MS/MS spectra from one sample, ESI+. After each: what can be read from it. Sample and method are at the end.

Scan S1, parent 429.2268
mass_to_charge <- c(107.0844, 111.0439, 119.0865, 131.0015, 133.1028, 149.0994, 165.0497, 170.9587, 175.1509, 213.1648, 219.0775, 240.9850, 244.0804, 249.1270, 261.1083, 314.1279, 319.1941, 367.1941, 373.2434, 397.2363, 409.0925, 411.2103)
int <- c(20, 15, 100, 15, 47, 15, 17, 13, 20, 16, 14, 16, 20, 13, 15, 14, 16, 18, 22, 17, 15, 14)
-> Best ion formula, uncertain: C25H33O6+. RT 8.0 min.

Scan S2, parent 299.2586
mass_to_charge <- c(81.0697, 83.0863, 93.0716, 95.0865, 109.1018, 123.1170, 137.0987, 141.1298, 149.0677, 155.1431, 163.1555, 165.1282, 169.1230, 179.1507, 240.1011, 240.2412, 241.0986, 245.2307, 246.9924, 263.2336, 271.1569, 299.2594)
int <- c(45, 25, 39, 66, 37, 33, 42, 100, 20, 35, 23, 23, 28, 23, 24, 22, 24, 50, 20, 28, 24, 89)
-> Best ion formula, uncertain: C18H35O3+. Much of the strong signal is not assigned to this ion. RT 8.0 min.

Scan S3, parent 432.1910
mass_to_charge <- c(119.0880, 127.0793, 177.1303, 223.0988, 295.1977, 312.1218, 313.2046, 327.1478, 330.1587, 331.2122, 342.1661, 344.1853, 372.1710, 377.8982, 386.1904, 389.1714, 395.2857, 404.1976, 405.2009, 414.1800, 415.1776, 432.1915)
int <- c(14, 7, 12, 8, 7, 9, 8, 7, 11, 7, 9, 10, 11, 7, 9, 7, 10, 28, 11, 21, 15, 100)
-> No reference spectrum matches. No confident formula. Losses from the precursor: CO to 404.1976, C2H4O2 to 372.1710. RT 8.3 min.

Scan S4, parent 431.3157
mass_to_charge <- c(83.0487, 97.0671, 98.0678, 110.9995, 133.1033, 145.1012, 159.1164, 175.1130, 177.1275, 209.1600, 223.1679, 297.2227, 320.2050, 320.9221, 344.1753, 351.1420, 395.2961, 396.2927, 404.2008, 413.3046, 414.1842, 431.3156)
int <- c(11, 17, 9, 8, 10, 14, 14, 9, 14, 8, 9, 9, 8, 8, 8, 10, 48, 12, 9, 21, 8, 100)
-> The ion is C27H43O4+. RT 8.3 min.

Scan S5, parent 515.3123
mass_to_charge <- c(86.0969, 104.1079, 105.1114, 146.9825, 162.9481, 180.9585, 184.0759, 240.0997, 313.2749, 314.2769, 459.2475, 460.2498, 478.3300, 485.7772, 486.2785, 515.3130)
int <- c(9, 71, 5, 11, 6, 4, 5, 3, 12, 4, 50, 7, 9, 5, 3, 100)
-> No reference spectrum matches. No confident formula. Fragments with one fitting formula: 104.1079 C5H14NO+, 86.0969 C5H12N+. RT 8.4 min.

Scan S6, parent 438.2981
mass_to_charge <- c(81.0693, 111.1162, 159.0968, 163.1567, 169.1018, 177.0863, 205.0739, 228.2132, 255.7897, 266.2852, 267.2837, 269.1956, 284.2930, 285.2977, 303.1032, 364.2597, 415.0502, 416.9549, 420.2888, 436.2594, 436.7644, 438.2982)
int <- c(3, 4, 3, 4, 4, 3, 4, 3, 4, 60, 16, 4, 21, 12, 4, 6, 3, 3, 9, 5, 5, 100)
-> A weak lead: LPE O-16:1, C21H44NO6P, [M+H]+. RT 8.6 min.
Fragment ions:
  m/z 169.1018 C13H13+
  m/z 266.2852 C18H36N+
  m/z 420.2888 C21H43NO5P+
  m/z 438.2982 C21H45NO6P+ precursor

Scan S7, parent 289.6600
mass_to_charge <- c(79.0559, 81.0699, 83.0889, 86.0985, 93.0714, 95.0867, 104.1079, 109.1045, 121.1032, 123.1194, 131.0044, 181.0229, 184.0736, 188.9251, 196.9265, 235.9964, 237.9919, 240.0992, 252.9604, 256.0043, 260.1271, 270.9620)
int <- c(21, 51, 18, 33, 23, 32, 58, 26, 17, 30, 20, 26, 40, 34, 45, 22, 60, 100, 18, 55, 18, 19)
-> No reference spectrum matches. No confident formula. Fragments with one fitting formula: 81.0699 C6H9+. RT 8.6 min.

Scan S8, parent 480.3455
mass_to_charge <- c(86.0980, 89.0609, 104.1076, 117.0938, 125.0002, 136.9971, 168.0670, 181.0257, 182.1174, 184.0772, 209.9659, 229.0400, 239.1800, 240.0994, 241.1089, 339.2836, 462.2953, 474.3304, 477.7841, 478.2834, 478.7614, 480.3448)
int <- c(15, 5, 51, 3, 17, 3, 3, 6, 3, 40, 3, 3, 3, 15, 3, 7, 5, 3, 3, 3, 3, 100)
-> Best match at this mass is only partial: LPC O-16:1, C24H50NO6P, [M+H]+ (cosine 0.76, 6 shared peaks). Formula candidates: C24H51NO6P+, score 0.48. Fragments with one fitting formula: 168.0670 C8H10NO3+, 104.1076 C5H14NO+, 89.0609 C4H9O2+. RT 8.6 min.

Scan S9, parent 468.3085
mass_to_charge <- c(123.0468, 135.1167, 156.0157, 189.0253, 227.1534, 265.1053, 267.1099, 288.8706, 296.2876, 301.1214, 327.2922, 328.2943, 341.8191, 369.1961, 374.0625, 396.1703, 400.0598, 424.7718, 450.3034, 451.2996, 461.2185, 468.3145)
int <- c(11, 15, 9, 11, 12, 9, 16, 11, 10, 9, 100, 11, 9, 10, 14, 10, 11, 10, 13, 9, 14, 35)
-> Best ion formula, uncertain: C22H47NO7P+. RT 8.7 min.

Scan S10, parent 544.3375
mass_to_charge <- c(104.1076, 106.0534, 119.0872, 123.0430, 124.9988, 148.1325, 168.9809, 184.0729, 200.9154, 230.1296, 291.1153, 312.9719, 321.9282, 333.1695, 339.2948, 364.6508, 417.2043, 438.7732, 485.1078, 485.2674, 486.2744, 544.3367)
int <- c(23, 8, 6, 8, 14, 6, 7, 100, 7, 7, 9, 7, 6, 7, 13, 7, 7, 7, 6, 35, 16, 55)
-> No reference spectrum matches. Formula candidates: C30H46N3O6+, score 0.17. Losses from the precursor: C3H9N to 485.2674. Fragments with one fitting formula: 104.1076 C5H14NO+. RT 8.7 min.

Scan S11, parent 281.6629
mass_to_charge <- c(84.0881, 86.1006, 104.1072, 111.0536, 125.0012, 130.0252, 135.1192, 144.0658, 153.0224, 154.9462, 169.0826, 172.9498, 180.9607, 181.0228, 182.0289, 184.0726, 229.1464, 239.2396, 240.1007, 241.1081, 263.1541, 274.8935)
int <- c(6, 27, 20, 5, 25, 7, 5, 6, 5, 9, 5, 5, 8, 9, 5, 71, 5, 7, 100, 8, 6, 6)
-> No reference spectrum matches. No confident formula. RT 9.0 min.

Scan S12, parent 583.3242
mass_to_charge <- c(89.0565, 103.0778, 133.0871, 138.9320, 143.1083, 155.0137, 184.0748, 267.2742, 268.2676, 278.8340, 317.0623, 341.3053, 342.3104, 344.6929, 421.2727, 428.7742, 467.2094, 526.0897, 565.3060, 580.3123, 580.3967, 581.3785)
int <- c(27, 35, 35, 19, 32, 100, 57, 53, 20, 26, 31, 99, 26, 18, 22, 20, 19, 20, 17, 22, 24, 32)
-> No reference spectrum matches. No confident formula. Losses from the precursor: C6H10O5 to 421.2727. Fragments with one fitting formula: 133.0871 C6H13O3+. RT 9.1 min.

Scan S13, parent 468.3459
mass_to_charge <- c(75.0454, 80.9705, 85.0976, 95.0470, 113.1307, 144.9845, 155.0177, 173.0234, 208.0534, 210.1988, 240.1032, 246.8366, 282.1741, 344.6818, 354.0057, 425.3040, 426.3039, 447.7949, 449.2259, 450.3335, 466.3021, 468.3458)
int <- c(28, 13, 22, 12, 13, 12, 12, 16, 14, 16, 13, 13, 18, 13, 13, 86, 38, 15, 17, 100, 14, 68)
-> Best ion formula, uncertain: C23H51NO6P+. This scan alone may not settle the call. RT 9.3 min.

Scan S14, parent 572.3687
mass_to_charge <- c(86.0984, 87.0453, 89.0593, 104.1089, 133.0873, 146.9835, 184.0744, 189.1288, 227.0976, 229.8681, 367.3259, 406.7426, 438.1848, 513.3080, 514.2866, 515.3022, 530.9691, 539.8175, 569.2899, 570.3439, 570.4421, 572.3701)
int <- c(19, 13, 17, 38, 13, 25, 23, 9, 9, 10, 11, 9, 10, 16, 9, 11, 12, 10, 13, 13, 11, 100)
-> Best ion formula, uncertain: C28H56NNaO7P+. RT 9.4 min.

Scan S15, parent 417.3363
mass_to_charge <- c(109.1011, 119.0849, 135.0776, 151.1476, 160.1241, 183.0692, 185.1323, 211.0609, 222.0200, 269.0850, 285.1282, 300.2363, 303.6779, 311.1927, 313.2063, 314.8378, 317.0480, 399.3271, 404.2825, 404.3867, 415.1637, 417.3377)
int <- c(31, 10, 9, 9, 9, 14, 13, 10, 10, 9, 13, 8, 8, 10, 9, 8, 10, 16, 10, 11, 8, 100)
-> The ion is C27H45O3+. RT 9.4 min.

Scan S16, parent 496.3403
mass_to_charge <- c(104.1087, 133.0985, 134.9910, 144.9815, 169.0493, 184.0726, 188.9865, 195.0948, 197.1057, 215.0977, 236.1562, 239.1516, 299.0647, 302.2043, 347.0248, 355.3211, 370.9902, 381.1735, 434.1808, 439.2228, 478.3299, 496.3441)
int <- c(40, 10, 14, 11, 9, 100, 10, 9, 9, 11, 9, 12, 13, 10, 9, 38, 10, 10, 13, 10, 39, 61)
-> The ion is C24H51NO7P+. RT 9.5 min.

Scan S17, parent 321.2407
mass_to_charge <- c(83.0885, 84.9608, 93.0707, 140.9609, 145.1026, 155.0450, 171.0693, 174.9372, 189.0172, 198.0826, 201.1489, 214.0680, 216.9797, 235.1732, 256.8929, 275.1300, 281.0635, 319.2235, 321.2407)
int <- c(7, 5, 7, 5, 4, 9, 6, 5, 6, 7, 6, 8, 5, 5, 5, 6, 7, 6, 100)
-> The ion is C18H34NaO3+. This ion alone may not settle the call. RT 9.6 min.

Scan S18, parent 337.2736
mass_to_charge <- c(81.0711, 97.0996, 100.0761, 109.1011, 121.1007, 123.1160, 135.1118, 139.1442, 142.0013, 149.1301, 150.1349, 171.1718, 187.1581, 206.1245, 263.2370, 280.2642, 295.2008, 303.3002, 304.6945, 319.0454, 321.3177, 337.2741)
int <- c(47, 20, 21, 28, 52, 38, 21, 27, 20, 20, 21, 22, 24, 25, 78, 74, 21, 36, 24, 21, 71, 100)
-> Best ion formula, uncertain: C21H37O3+. Much of the strong signal is not assigned to this ion. RT 9.8 min.

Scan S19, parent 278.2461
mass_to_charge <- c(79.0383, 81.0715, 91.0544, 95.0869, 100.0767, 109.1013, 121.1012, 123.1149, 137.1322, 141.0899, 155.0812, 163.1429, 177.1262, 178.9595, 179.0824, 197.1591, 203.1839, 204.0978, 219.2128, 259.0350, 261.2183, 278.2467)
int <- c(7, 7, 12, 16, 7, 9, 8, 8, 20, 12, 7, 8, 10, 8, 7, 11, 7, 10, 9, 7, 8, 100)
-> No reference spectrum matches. No confident formula. Fragments with one fitting formula: 121.1012 C9H13+, 109.1013 C8H13+, 100.0767 C5H10NO+, 91.0544 C7H7+. RT 10.0 min.

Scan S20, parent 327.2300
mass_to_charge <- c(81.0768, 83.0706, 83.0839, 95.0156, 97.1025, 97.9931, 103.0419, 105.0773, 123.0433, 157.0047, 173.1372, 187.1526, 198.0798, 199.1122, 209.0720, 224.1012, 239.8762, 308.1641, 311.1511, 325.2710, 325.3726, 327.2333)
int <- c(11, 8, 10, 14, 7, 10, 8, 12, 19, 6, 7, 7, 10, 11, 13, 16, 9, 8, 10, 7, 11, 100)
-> Best ion formula, uncertain: C20H32NaO2+. This scan alone may not settle the call. RT 10.3 min.

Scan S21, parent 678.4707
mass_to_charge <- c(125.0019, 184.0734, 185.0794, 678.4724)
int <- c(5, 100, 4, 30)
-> Probably PC 27:1;O, C35H68NO9P, as [M+H]+. RT 10.5 min.
Fragment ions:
  m/z 184.0734 C5H15NO4P+
  m/z 678.4724 C35H69NO9P+ precursor

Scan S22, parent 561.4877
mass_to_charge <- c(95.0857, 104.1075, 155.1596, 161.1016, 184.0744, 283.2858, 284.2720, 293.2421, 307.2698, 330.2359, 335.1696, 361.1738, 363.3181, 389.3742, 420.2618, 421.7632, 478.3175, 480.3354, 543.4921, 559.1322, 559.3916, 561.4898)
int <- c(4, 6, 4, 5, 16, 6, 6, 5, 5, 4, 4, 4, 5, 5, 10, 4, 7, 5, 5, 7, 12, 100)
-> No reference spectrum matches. No confident formula. Fragments with one fitting formula: 104.1075 C5H14NO+, 95.0857 C7H11+. RT 10.5 min.

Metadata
Species: Mus musculus
MS platform: maXis 4G
Sample: setting: specific-pathogen-free; extract: methanol; material: peripheral blood plasma; dose: undiluted
Data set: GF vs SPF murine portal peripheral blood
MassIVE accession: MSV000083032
